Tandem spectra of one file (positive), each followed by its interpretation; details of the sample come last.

{"SpectrumId": "F1", "PrecursorCharge": "1+", "PrecursorMz": 444.3314, "moz": [57.0708,87.0445,89.0602,121.0649,133.0859,147.0802,151.0966,165.0908,166.0947,177.1119,209.1173,233.1896,277.2159,315.1794], "intensity": [0.54,0.05,1.00,0.46,0.55,0.08,0.06,0.43,0.04,0.07,0.14,0.13,0.11,0.15], "ion": ["C4H9+ (*C(C)(C)C)","C4H7O2+","","C8H9O+","","C10H11O+","C6H15O4+ (*OCCOCCOCCO)","C10H13O2+","","","C12H17O3+","C16H25O+ (*CCOc1ccc(C(C)(C)CC(C)(C)C)cc1)","","C16H27O6+ (*c1ccc(OCCOCCOCCOCCOCCO)cc1)"]}
ID: [M+NH4]+ of C24H42O6, probably CC(C)(C)CC(C)(C)c1ccc(OCCOCCOCCOCCOCCO)cc1. Likely class: Benzene and substituted derivatives. tR 29.4 min.
Ranked candidates for C24H42O6 [M+NH4]+: CC(C)(C)CC(C)(C)c1ccc(OCCOCCOCCOCCOCCO)cc1: 75% | something else: 25%

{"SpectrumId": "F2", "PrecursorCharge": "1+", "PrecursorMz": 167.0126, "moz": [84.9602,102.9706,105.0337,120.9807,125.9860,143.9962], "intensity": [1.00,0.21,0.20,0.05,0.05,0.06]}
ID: Reads as inorganic or metal-containing ion. tR 29.4 min.

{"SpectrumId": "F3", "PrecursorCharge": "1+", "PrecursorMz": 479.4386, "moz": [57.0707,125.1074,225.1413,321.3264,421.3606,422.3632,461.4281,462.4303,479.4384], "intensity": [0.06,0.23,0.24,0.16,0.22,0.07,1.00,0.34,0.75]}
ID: Mass differences fit H2O to 461.4281. Small ions: 125.1074 C7H13N2+. tR 29.4 min.

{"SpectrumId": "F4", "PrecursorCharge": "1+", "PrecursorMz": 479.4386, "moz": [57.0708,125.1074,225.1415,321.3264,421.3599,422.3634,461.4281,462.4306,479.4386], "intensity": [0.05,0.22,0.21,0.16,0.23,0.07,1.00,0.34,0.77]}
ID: Mass differences fit H2O to 461.4281. Small ions: 125.1074 C7H13N2+. tR 29.2 min.

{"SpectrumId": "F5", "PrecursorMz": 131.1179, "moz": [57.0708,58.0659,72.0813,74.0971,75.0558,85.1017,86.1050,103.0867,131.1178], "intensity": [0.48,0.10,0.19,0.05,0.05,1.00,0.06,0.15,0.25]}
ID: Ion C6H15N2O+, likely [M+H]+ of C6H14N2O; structure open. tR 29.4 min.

{"SpectrumId": "F6", "PrecursorCharge": "1+", "PrecursorMz": 196.1695, "moz": [52.0778,67.0548,69.0707,74.0968,83.0860,103.0401,182.0504], "intensity": [0.49,0.57,1.00,0.60,0.80,0.58,0.67], "ion": ["","C5H7+","C5H9+","C4H12N+","C6H11+","",""]}
ID: Ion formula probably C12H22NO+. tR 29.3 min.
Ranked candidates for C12H21NO [M+H]+: cyclohexyl(piperidin-1-yl)methanone, O=C(C1CCCCC1)N1CCCCC1: 8% | 1-azacyclotridec-3-en-2-one, O=C1C=CCCCCCCCCCN1: 3% | something else: 89%

{"SpectrumId": "F7", "PrecursorCharge": "1+", "PrecursorMz": 708.4887, "moz": [57.0707,87.0446,89.0602,121.0650,131.0702,133.0858,147.0801,165.0908,177.1122,233.1895,277.2155], "intensity": [0.51,0.18,1.00,0.14,0.05,0.46,0.09,0.09,0.06,0.21,0.22], "ion": ["C4H9+ (*C(C)(C)C)","C4H7O2+","C4H9O2+ (*CCOCCO)","C8H9O+","C6H11O3+","C6H13O3+ (*CCOCCOCCO)","C10H11O+","C10H13O2+","C8H17O4+ (*CCOCCOCCOCCO)","C16H25O+ (*CCOc1ccc(C(C)(C)CC(C)(C)C)cc1)","C18H29O2+ (*CCOCCOc1ccc(C(C)(C)CC(C)(C)C)cc1)"]}
ID: [M+NH4]+ of C36H66O12, probably Octoxynol-11, CC(C)(C)CC(C)(C)c1ccc(OCCOCCOCCOCCOCCOCCOCCOCCOCCOCCOCCO)cc1. Likely class: Benzene and substituted derivatives. tR 29.3 min.
Ranked candidates for C36H66O12 [M+NH4]+: Octoxynol-11, CC(C)(C)CC(C)(C)c1ccc(OCCOCCOCCOCCOCCOCCOCCOCCOCCOCCOCCO)cc1: 76% | CCCCCCCCc1ccc(OCCOCCOCCOCCOCCOCCOCCOCCOCCOCCOCCO)cc1: 3% | something else: 21%

{"SpectrumId": "F8", "PrecursorMz": 171.1491, "moz": [55.0551,58.0660,67.0549,72.0451,74.0607,83.0862,86.0607,88.0761,89.0714,97.1015,99.0808,100.1124,101.1158,109.1014,112.0756,112.1122,125.0960,126.0914,129.1104,130.1590,140.1431,144.1380,155.1068,171.1490], "intensity": [0.09,0.25,0.21,0.09,0.83,0.12,0.16,0.05,0.14,0.05,0.32,1.00,0.05,0.51,0.06,0.17,0.04,0.44,0.04,0.29,0.06,0.08,0.09,0.82], "ion": ["C4H7+","C3H8N+","C5H7+","C3H6NO+ (loss of C6H13N)","C3H8NO+ (loss of C6H11N)","C6H11+ (loss of C3H8N2O)","C4H8NO+ (loss of C5H11N)","C4H10NO+ (loss of C5H9N)","C3H9N2O+ (loss of C6H10)","C7H13+ (loss of C2H6N2O)","C6H11O+ (loss of C3H8N2)","C6H14N+ (loss of C3H5NO)","","C8H13+ (loss of CH6N2O)","C6H10NO+ (loss of C3H9N)","C7H14N+ (loss of C2H5NO)","C8H13O+ (loss of CH6N2)","C7H12NO+ (loss of C2H7N)","","","","C8H18NO+ (loss of HCN)","","C9H19N2O+ precursor"]}
ID: Ion C9H19N2O+, likely [M+H]+ of C9H18N2O; structure open. tR 29.4 min.

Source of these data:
Species named by the depositors: Water
Preparation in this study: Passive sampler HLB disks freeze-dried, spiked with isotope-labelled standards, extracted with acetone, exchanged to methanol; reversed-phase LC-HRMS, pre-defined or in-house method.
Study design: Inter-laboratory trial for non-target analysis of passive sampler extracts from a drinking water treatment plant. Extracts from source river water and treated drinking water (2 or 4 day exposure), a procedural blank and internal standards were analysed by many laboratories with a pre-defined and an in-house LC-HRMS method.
Method: in-house method, reversed-phase LC-HRMS
Material: drinking water passive sampler extract
